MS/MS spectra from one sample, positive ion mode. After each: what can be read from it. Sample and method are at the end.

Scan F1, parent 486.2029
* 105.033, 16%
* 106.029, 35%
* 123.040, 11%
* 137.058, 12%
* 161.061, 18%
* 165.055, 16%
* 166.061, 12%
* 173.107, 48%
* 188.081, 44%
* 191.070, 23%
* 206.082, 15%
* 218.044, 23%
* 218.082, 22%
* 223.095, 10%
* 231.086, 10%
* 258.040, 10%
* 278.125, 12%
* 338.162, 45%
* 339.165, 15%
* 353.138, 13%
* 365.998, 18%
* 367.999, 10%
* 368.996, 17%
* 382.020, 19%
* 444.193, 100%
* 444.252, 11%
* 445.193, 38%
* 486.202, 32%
By mass alone: 173.107 C11H13N2+, 105.033 C7H5O+. tR 253 s.

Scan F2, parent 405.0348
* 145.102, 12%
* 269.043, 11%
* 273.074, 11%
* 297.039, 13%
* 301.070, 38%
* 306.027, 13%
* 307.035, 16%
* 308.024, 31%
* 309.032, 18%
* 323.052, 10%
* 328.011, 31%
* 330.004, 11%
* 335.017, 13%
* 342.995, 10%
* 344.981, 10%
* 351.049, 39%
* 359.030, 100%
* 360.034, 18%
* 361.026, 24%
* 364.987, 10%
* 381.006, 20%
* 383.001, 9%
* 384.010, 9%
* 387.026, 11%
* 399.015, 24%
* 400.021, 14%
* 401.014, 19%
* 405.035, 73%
Ion formula probably C17H15ClNaO8+. Another ion of the same compound would help confirm this. tR 252 s.

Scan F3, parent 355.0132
* 296.973, 9%
* 298.969, 6%
* 320.044, 16% "C16H13ClO5+•"
* 321.013, 5%
* 321.047, 5%
* 324.964, 18%
* 326.965, 11%
* 339.990, 100% "C15H10Cl2O5+•"
* 340.993, 17%
* 341.987, 57%
* 342.991, 7%
* 355.013, 17% "C16H13Cl2O5+ precursor"
Ion C16H13Cl2O5+, likely [M+H]+ of C16H12Cl2O5; structure open. Class: Benzopyrans. Confidence 0.82. tR 264 s.

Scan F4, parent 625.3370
* 303.086, 100% "C16H15O6+"
* 304.090, 16%
* 622.030, 18%
* 623.033, 5%
Ion formula probably C36H49O9+. Class: Prenol lipids. Confidence 0.67. tR 266 s.

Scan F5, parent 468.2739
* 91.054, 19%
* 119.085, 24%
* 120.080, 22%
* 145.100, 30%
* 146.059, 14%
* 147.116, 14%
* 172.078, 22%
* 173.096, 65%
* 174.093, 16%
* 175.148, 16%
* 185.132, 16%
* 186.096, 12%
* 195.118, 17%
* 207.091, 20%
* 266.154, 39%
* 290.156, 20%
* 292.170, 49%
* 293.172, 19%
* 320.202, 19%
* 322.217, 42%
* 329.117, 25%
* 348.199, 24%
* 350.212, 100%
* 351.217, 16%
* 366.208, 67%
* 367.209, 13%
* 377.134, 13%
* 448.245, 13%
By mass alone: 119.085 C9H11+, 91.054 C7H7+. tR 247 s.

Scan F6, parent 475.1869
* 95.015, 12%
* 133.064, 13% "C9H9O+"
* 161.059, 26% "C10H9O2+"
* 165.054, 24% "C9H9O3+"
* 166.058, 8%
* 171.097, 7%
* 173.107, 36% "C11H13N2+"
* 175.112, 15% "C12H15O+"
* 177.065, 87% "C9H9N2O2+"
* 178.070, 7%
* 191.070, 56% "C11H11O3+"
* 215.115, 6%
* 218.083, 36% "C15H10N2+•"
* 219.086, 6%
* 231.090, 12%
* 267.113, 13% "C16H15N2O2+"
* 269.129, 14%
* 275.106, 9% "C19H15O2+"
* 322.144, 8% "C20H20NO3+"
* 329.115, 6%
* 337.153, 6%
* 338.161, 30% "C20H22N2O3+•"
* 339.169, 7% "C20H23N2O3+"
* 342.119, 23% "C18H18N2O5+•"
* 433.175, 100% "C25H25N2O5+"
* 434.177, 22%
* 435.191, 27%
* 457.178, 8%
Ion formula probably C27H27N2O6+. Confidence 0.53. tR 258 s.

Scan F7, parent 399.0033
* 295.964, 9%
* 296.971, 11% "C13H7Cl2O4+"
* 297.962, 5%
* 298.969, 6%
* 305.021, 5% "C15H10ClO5+"
* 306.029, 21% "C15H11ClO5+•"
* 307.030, 5%
* 308.026, 9%
* 310.987, 5% "C14H9Cl2O4+"
* 320.045, 7%
* 321.051, 5%
* 324.966, 22% "C14H7Cl2O5+"
* 326.964, 13%
* 333.016, 8% "C16H10ClO6+"
* 339.990, 100% "C15H10Cl2O5+•"
* 340.992, 16%
* 341.987, 59%
* 342.990, 5%
* 351.953, 9%
* 353.950, 5%
* 355.014, 5% "C16H13Cl2O5+"
* 366.977, 33% "C16H9Cl2O6+"
* 367.981, 6%
* 368.974, 19%
[M+H]+ of C17H12Cl2O7; a weak lead is Geodin, COC(=O)C1=CC(=O)C=C(OC)C12Oc1c(Cl)c(C)c(Cl)c(O)c1C2=O or something close to it. Confidence 0.52. tR 263 s.
Chance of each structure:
  Geodin, COC(=O)C1=CC(=O)C=C(OC)C12Oc1c(Cl)c(C)c(Cl)c(O)c1C2=O as [M+H]+ 0.29
  Geodin, COC(=O)c1cc(O)cc(OC)c1Oc1c(Cl)c(C)c(Cl)c(O)c1C(=O)O as [M+H-H2O]+ 0.13
  not listed 0.58

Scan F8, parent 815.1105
* 351.048, 10% "C13H16ClO9+"
* 359.029, 8%
* 387.024, 5%
* 419.051, 100%
* 420.054, 15%
* 420.985, 21%
* 421.049, 20%
Ion C36H34Cl2NaO16+, likely [2M+Na]+ of C18H17ClO8; structure open. Another ion of the same compound would help confirm this. Confidence 0.82. tR 264 s.

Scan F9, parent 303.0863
* 88.076, 10%
* 97.065, 14% "C6H9O+"
* 101.059, 7% "C5H9O2+"
* 105.033, 42% "C7H5O+"
* 106.084, 12%
* 109.063, 7%
* 123.081, 9% "C8H11O+"
* 128.969, 7%
* 129.068, 6%
* 132.083, 7%
* 133.058, 13%
* 139.074, 8% "C8H11O2+"
* 161.060, 8% "C10H9O2+"
* 165.054, 23% "C9H9O3+"
* 191.002, 12%
* 206.088, 7%
* 209.011, 12%
* 214.062, 14% "C13H10O3+•"
* 232.066, 7%
* 241.037, 20%
* 242.059, 14%
* 284.293, 24%
* 285.298, 10%
* 288.062, 100% "C15H12O6+•"
* 289.070, 22% "C15H13O6+"
* 303.085, 85% "C16H15O6+ precursor"
Ion C16H15O6+, likely [M+H]+ of C16H14O6; structure open. Confidence 0.71. tR 266 s.

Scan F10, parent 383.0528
* 262.003, 4%
* 263.011, 4% "C13H8ClO4+"
* 277.026, 4% "C14H10ClO4+"
* 286.083, 11% "C16H14O5+•"
* 291.005, 12% "C14H8ClO5+"
* 305.021, 7% "C15H10ClO5+"
* 306.029, 100% "C15H11ClO5+•"
* 307.032, 18%
* 308.026, 29%
* 317.993, 5%
* 321.053, 21%
* 323.051, 6%
* 333.016, 40%
* 334.020, 7%
* 335.014, 11%
[M+H]+ of C17H15ClO8; a weak lead is Isodihydromaldoxin, COC(=O)c1cc(O)cc(OC)c1Oc1cc(C)c(Cl)c(O)c1C(=O)O or something close to it. Class: Benzene and substituted derivatives. Confidence 0.55. tR 252 s.

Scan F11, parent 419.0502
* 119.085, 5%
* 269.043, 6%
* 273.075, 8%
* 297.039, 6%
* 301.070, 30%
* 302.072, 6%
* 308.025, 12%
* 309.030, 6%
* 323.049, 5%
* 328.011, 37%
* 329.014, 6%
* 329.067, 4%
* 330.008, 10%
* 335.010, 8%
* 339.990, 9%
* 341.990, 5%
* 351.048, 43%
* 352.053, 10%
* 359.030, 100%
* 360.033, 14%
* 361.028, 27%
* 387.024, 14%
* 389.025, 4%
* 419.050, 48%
Ion C18H17ClNaO8+, likely [M+Na]+ of C18H17ClO8; structure open. tR 263 s.

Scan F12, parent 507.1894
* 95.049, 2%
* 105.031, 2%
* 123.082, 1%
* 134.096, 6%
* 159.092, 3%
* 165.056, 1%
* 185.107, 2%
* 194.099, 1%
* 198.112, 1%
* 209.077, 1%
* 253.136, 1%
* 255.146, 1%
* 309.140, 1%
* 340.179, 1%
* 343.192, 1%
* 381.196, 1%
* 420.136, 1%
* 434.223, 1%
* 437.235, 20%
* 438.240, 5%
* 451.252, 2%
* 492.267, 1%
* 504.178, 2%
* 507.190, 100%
By mass alone: 134.096 C9H12N+, 95.049 C6H7O+. tR 276 s.

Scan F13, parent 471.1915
* 77.038, 7% "C6H5+"
* 105.033, 100% "C7H5O+"
* 106.036, 10%
* 173.107, 16% "C11H13N2+"
* 174.112, 5%
* 177.055, 7%
* 187.085, 19%
* 204.067, 5%
* 207.090, 7%
* 209.078, 5%
* 277.136, 7%
* 308.126, 5%
* 324.148, 27%
* 338.126, 5%
* 429.182, 43%
* 430.185, 9%
* 471.192, 4% "C28H27N2O5+ precursor"
Ion formula probably C28H27N2O5+. Confidence 0.55. tR 256 s.

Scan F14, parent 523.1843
* 97.062, 3% "C4H10NaO+"
* 105.033, 4% "C7H5O+"
* 107.086, 3% "C8H11+"
* 109.065, 3% "C7H9O+"
* 119.081, 3% "C4H11N2O2+"
* 123.041, 4%
* 123.079, 3% "C8H11O+"
* 134.095, 17% "C7H13NNa+"
* 135.103, 5% "C9H13N+•"
* 166.086, 12% "C9H12NO2+"
* 203.106, 3% "C13H15O2+"
* 209.078, 5% "C9H14NaO4+"
* 221.082, 3% "C15H11NO+•"
* 253.078, 4% "C9H14N2NaO5+"
* 265.102, 3%
* 267.123, 4% "C14H19O5+"
* 276.070, 9% "C11H13N2NaO5+•"
* 277.075, 3%
* 278.083, 5%
* 279.121, 4%
* 295.149, 3%
* 307.155, 3%
* 323.150, 4%
* 337.158, 3% "C25H21O+"
* 520.051, 9%
* 521.061, 3%
* 521.271, 4%
* 523.183, 100% "C29H28N2NaO6+ precursor"
Ion C29H28N2NaO6+, likely [M+Na]+ of C29H28N2O6; structure open. Another ion of the same compound would help confirm this. Confidence 0.78. tR 256 s.

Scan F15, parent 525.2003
* 105.034, 43% "C7H5O+"
* 106.036, 5%
* 117.069, 18% "C9H9+"
* 119.085, 7% "C9H11+"
* 122.060, 5% "C7H8NO+"
* 123.041, 7%
* 133.099, 4%
* 134.096, 4% "C9H12N+"
* 137.095, 5% "C9H13O+"
* 138.091, 13% "C8H12NO+"
* 166.085, 29%
* 167.087, 6%
* 179.065, 4%
* 206.121, 5%
* 221.115, 4% "C11H18NaO3+"
* 235.131, 5% "C14H19O3+"
* 237.112, 9% "C13H17O4+"
* 238.122, 100% "C16H16NO+"
* 239.124, 22%
* 240.103, 28%
* 256.134, 9%
* 270.092, 4% "C19H12NO+"
* 283.114, 5% "C12H20NaO6+"
* 348.232, 4%
* 366.245, 5%
* 408.147, 5%
* 507.191, 6%
* 525.201, 48% "C29H30N2NaO6+ precursor"
Ion C29H30N2NaO6+, likely [M+Na]+ of C29H30N2O6; structure open. Another ion of the same compound would help confirm this. Confidence 0.90. tR 269 s.

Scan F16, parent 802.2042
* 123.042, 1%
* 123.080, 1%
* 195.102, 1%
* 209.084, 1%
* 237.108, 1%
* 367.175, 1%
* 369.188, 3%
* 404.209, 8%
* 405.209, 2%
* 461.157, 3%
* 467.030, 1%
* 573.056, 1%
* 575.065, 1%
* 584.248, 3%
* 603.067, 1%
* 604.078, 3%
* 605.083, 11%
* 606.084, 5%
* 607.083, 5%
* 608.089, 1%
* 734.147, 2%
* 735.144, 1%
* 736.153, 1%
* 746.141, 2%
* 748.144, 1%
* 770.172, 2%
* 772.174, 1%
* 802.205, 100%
Losses from the precursor: C4H8 to 746.141. By mass alone: 123.080 C8H11O+. tR 271 s.

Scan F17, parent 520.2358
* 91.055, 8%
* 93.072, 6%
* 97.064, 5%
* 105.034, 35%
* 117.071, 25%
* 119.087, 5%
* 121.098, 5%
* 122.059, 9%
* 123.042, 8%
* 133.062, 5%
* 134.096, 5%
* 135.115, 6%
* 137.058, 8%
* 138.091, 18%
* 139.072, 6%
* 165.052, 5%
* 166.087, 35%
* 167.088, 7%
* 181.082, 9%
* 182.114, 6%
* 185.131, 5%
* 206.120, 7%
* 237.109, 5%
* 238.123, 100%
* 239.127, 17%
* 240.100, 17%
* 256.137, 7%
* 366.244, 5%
By mass alone: 138.091 C8H12NO+, 122.059 C7H8NO+. tR 269 s.

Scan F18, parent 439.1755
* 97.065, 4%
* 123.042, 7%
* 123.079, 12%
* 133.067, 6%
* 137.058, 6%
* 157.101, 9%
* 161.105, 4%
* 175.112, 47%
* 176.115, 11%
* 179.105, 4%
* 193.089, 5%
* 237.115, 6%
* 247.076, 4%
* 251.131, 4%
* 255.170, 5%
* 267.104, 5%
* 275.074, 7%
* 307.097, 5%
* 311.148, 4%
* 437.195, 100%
Ion formula probably C25H27O7+. Much of the strong signal is not assigned to this ion. tR 273 s.

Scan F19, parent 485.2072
* 77.039, 4% "C6H5+"
* 105.033, 100% "C7H5O+"
* 106.037, 8%
* 173.107, 20% "C11H13N2+"
* 187.086, 18% "C11H11N2O+"
* 191.070, 9% "C11H11O3+"
* 218.081, 7% "C12H12NO3+"
* 277.133, 6% "C18H17N2O+"
* 322.143, 8% "C20H20NO3+"
* 338.163, 24%
* 339.165, 6%
* 352.141, 6%
* 443.197, 52% "C27H27N2O4+"
* 444.200, 16%
* 485.206, 10% "C29H29N2O5+ precursor"
Ion C29H29N2O5+, likely [M+H]+ of C29H28N2O5; structure open. Class: Benzodioxoles. Confidence 0.82. tR 285 s.
Chance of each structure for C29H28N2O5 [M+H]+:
  Helvamide, COc1cc(C=C2CN(C(C)=O)C(Cc3ccccc3)CN2C(=O)c2ccccc2)cc2c1OCO2 0.30
  not listed 0.70

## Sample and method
Organism: Aspergillus flavipes
Instrument: impact HD
Preparation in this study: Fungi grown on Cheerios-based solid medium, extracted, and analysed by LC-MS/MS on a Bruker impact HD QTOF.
Material: fungal culture extract
Medium: Cheerios-based medium
Study: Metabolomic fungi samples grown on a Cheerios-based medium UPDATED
Tags: Metabolomic, fungi, Microbes, Cheerios
MassIVE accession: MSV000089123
